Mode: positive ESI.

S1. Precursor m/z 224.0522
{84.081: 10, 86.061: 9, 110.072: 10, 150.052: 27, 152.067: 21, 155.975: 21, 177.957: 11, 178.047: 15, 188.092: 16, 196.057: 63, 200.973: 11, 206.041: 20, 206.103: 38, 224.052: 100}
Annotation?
Mass differences fit H2O to 206.041, CO to 196.057, CH2O2 to 178.047, C2H2O3 to 150.052. By mass alone: 86.061 C4H8NO+, 84.081 C5H10N+. Formula: undetermined. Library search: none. Retention time: 0.6 min.

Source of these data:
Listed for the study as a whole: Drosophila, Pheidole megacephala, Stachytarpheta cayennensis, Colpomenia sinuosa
Acquired on: Q Exactive
Latitude and longitude as deposited: 21.62 N, 158.02 W
Method: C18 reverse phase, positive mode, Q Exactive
Extract: methanol-water (4:1)
Material: insect
Title: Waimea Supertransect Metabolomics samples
